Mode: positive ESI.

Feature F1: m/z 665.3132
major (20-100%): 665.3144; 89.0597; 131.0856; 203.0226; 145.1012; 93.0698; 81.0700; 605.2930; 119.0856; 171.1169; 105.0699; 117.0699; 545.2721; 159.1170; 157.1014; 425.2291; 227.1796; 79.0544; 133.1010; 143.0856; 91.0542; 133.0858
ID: C32H50NaO13+; most likely C32H50O13 as [M+Na]+. No structure assigned. Another ion of the same compound would help confirm this. (p = 0.80). Eluted at 353 s.
Peak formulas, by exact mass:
  m/z 665.3144 precursor
  m/z 605.2930 C30H46NaO11+ (loss of C2H4O2)
  m/z 425.2291 C24H34NaO5+
  m/z 227.1796 C17H23+
  m/z 171.1169 C13H15+
  m/z 159.1170 C12H15+
  m/z 157.1014 C12H13+
  m/z 145.1012 C11H13+
  m/z 143.0856 C11H11+
  m/z 131.0856 C10H11+
  m/z 119.0856 C9H11+
  m/z 117.0699 C9H9+
  m/z 105.0699 C8H9+
  m/z 93.0698 C7H9+
  m/z 91.0542 C7H7+
  m/z 89.0597 C4H9O2+
  m/z 81.0700 C6H9+
  m/z 79.0544 C6H7+

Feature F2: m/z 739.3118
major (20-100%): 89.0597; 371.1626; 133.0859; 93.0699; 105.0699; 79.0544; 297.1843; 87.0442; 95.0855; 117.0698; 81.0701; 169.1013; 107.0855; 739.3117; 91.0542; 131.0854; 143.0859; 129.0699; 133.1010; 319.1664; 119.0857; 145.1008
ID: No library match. Ranked ion formulas (unconfirmed): C43H47O11+ (96% of fragment height); C31H51N2O18+ (100% of fragment height). Small ions: 169.1013 C13H13+, 145.1008 C11H13+, 143.0859 C11H11+, 131.0854 C10H11+, 129.0699 C10H9+, 119.0857 C9H11+, 117.0698 C9H9+, 107.0855 C8H11+, 105.0699 C8H9+, 95.0855 C7H11+, 93.0699 C7H9+, 91.0542 C7H7+, 89.0597 C4H9O2+, 87.0442 C4H7O2+, 81.0701 C6H9+, 79.0544 C6H7+. Eluted at 352 s.

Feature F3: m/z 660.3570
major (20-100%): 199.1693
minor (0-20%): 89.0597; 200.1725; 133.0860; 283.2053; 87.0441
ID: C32H54NO13+; most likely C32H50O13 as [M+NH4]+. No structure assigned. A better scan would help confirm this. (p = 0.79). Eluted at 355 s.
Peak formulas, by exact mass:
  m/z 283.2053 C20H27O+
  m/z 199.1693 C12H23O2+
  m/z 89.0597 C4H9O2+

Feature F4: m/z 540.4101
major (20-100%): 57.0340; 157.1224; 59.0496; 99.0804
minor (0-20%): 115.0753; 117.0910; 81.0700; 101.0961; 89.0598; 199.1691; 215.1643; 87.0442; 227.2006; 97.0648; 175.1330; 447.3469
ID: C27H58NO9+; most likely C27H54O9 as [M+NH4]+. No structure assigned. Class: Organooxygen compounds. (p = 0.88). Eluted at 354 s.
Candidates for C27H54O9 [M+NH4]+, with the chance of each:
  C=CCOCC(C)OCC(C)OCC(C)OCC(C)OCC(C)OCC(C)OCC(C)OCC(C)O (in silico), p=0.19
  C=CCOC(C)COC(C)COC(C)COC(C)COC(C)COC(C)COC(C)COC(C)CO (in silico), p=0.03
  none of these, p=0.78
Peak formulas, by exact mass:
  m/z 215.1643 C12H23O3+
  m/z 199.1691 C12H23O2+
  m/z 157.1224 C9H17O2+
  m/z 117.0910 C6H13O2+
  m/z 115.0753 C6H11O2+
  m/z 101.0961 C6H13O+
  m/z 99.0804 C6H11O+
  m/z 89.0598 C4H9O2+
  m/z 81.0700 C6H9+
  m/z 59.0496 C3H7O+
  m/z 57.0340 C3H5O+

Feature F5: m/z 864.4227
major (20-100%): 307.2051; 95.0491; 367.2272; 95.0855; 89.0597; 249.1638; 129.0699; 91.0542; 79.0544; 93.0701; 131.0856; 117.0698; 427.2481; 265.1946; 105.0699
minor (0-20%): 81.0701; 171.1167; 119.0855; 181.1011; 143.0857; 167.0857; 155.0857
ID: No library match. No formula scored well. Small ions: 171.1167 C13H15+, 155.0857 C12H11+, 143.0857 C11H11+, 131.0856 C10H11+, 129.0699 C10H9+, 119.0855 C9H11+, 117.0698 C9H9+, 105.0699 C8H9+, 95.0855 C7H11+, 95.0491 C6H7O+, 93.0701 C7H9+, 91.0542 C7H7+, 89.0597 C4H9O2+, 81.0701 C6H9+, 79.0544 C6H7+. Eluted at 353 s.

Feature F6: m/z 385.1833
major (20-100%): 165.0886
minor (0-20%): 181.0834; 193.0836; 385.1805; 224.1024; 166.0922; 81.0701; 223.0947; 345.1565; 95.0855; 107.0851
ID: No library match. Ranked ion formulas (unconfirmed): C17H30NaO8+ (88% of fragment height). Eluted at 353 s.

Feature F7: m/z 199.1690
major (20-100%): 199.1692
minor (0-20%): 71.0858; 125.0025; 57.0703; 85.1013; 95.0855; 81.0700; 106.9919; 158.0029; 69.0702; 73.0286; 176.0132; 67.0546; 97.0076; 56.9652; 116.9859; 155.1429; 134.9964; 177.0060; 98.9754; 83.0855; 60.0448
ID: Tentative composition C12H23O2+. (p = 0.83). Eluted at 352 s.
Peak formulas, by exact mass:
  m/z 199.1692 precursor
  m/z 155.1429 C10H19O+ (loss of C2H4O)
  m/z 95.0855 C7H11+
  m/z 85.1013 C6H13+
  m/z 83.0855 C6H11+
  m/z 81.0700 C6H9+
  m/z 73.0286 C3H5O2+
  m/z 71.0858 C5H11+
  m/z 69.0702 C5H9+
  m/z 67.0546 C5H7+
  m/z 57.0703 C4H9+

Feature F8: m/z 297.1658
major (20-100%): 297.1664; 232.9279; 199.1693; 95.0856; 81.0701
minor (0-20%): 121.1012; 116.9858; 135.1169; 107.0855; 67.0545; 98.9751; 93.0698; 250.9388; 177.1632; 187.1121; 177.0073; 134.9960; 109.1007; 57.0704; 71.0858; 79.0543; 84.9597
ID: Likely inorganic or metal-containing ion. A better scan would help confirm this. (p = 0.77). Eluted at 354 s.

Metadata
Species: Homo sapiens
Mass spectrometer: Q Exactive
Study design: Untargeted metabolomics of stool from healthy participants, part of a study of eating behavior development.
Sample: method: C18 RP-UHPLC, Q Exactive, positive mode; clinical group: healthy; extract: ethanol-water (9:1); material: stool
Project: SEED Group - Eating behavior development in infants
Keywords: Metabolomics
